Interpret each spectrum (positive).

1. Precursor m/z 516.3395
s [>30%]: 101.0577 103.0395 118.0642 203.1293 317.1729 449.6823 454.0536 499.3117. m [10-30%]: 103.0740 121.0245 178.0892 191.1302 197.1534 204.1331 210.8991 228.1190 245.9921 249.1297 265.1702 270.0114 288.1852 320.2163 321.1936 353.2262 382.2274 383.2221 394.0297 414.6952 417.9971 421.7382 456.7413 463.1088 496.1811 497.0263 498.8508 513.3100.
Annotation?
Precursor loses NH3 to 499.3117. No formula scored well. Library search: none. tR 222 s.

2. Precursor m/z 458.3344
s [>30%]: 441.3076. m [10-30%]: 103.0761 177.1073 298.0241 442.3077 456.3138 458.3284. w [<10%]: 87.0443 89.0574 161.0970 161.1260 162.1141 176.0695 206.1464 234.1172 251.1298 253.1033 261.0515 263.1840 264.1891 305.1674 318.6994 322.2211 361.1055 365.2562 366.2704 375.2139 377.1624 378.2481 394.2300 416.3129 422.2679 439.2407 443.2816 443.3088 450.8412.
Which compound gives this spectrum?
Precursor loses NH3 to 441.3076. By mass alone: 87.0443 C4H7O2+. Tentative formulas, best first: C25H45N3NaO3+ 0.13. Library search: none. tR 212 s.

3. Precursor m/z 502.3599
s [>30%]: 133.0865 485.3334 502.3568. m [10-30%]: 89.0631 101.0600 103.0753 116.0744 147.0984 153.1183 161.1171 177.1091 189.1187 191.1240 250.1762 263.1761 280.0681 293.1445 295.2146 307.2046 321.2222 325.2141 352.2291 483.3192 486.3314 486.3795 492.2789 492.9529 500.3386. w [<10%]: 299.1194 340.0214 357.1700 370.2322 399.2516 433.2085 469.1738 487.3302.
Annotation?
Best ion formula, uncertain: C23H52NO10+. The call may need more than this one scan. tR 216 s.

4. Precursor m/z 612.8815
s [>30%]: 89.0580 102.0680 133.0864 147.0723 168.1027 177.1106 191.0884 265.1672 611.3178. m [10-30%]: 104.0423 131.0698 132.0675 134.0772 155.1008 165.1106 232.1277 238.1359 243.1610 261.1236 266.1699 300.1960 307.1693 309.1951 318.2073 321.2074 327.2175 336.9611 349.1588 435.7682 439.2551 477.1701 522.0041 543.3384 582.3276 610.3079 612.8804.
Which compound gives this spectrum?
By mass alone: 89.0580 C4H9O2+. Possible markers: 89.0580 (polyethylene glycol unit). No formula scored well. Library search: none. tR 217 s.

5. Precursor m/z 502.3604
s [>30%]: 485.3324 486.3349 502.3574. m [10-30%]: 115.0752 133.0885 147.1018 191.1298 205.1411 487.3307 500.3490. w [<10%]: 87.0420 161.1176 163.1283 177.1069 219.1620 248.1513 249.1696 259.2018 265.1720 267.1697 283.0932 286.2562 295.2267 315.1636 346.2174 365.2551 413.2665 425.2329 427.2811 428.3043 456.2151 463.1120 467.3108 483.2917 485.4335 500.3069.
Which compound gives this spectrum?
Precursor loses NH3 to 485.3324. By mass alone: 87.0420 C4H7O2+. Tentative formulas, best first: C29H48N3O4+ 0.44. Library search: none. tR 217 s.

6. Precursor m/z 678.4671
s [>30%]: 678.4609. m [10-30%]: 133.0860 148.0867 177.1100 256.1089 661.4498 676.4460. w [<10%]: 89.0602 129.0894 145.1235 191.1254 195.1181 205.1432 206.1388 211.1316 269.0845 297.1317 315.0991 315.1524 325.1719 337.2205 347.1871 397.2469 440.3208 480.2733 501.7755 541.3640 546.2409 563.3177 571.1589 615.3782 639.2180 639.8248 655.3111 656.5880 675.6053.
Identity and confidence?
By mass alone: 89.0602 C4H9O2+. Possible markers: 89.0602 (polyethylene glycol unit). Tentative formulas, best first: C35H69NO9P+ 0.15. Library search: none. tR 229 s.

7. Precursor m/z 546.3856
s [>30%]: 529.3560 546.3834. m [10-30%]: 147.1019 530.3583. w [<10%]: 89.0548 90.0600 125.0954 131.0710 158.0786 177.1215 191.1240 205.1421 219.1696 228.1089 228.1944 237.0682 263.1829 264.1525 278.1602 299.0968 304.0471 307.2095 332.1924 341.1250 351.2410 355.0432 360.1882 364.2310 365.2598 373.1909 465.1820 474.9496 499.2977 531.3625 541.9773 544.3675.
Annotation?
Precursor loses NH3 to 529.3560. Tentative formulas, best first: C29H53N3NaO5+ 0.16. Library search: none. tR 220 s.

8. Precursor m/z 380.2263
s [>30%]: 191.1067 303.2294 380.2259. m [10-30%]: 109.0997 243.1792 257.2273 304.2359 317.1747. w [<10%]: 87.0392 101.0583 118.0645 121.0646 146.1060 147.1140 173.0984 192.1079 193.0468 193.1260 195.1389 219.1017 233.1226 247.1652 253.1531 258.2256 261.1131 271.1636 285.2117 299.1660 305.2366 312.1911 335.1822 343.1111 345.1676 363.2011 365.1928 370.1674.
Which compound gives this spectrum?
Tentative formulas, best first: C21H34NO3S+ 0.23. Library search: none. tR 225 s.

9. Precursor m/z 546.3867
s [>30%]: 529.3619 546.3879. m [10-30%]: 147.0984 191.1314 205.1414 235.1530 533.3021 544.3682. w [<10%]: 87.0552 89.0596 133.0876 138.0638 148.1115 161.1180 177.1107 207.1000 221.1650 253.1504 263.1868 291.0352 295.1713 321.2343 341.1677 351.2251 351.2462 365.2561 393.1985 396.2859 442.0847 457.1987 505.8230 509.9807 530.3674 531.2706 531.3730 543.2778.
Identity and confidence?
Precursor loses NH3 to 529.3619. By mass alone: 89.0596 C4H9O2+, 87.0552 C3H7N2O+. Possible markers: 89.0596 (polyethylene glycol unit). No formula scored well. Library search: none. tR 221 s.

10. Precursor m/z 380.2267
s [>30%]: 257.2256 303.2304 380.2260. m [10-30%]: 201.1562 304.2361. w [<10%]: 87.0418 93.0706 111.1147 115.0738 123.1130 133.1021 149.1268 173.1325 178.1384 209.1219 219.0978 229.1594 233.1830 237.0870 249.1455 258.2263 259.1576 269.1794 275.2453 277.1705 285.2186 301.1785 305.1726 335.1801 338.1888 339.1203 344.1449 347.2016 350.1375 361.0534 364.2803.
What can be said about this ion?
By mass alone: 149.1268 C6H17N2O2+, 93.0706 C7H9+. Tentative formulas, best first: C21H34NO3S+ 0.11. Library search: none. tR 230 s.

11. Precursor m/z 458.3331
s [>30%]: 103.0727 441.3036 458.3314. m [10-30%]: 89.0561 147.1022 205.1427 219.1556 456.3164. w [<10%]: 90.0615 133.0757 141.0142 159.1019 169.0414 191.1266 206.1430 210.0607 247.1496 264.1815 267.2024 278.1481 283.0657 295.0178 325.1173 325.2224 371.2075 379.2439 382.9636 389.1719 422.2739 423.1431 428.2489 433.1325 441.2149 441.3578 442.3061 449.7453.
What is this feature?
Precursor loses NH3 to 441.3036. Tentative formulas, best first: C25H45N3NaO3+ 0.13. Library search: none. tR 213 s.

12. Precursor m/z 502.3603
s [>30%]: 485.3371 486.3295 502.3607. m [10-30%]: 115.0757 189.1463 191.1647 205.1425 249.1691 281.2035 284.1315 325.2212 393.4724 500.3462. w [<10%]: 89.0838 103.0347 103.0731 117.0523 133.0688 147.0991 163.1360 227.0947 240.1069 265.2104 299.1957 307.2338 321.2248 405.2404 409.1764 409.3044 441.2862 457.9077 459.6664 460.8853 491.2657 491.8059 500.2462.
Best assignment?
Precursor loses NH3 to 485.3371. Tentative formulas, best first: C29H48N3O4+ 0.44. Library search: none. tR 219 s.

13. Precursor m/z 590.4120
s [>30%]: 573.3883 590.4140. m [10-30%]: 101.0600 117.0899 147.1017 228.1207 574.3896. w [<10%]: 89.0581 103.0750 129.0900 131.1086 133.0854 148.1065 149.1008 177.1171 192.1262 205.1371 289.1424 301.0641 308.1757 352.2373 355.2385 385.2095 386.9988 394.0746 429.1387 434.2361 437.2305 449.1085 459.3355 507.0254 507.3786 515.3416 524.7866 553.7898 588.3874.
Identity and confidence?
Precursor loses NH3 to 573.3883. By mass alone: 148.1065 C5H14N3O2+, 89.0581 C4H9O2+. Possible markers: 89.0581 (polyethylene glycol unit). No formula scored well. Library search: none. tR 223 s.

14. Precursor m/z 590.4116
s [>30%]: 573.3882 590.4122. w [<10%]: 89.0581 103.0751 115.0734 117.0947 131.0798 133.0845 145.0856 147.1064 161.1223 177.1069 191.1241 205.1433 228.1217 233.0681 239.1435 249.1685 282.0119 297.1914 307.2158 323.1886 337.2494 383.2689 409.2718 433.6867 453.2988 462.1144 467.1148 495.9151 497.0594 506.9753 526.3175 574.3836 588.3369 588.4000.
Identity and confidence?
Precursor loses NH3 to 573.3882. By mass alone: 131.0798 C5H11N2O2+, 89.0581 C4H9O2+. No formula scored well. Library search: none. tR 224 s.

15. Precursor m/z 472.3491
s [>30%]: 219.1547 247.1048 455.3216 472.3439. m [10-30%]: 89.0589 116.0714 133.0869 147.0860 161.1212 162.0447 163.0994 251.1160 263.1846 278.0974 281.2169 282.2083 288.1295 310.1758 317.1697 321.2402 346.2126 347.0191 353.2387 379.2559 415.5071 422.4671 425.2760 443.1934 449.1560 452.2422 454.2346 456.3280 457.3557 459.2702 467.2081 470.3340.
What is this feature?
Precursor loses NH3 to 455.3216. By mass alone: 116.0714 C5H10NO2+, 89.0589 C4H9O2+. Possible markers: 89.0589 (polyethylene glycol unit). No formula scored well. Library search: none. tR 229 s.

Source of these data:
Organism: Homo sapiens
Acquired on: maXis
Preparation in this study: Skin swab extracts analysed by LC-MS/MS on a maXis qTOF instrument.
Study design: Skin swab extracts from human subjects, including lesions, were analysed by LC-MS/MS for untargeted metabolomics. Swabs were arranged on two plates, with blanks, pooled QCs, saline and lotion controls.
Material: skin swab extract
Data set: skin swabs
Accession: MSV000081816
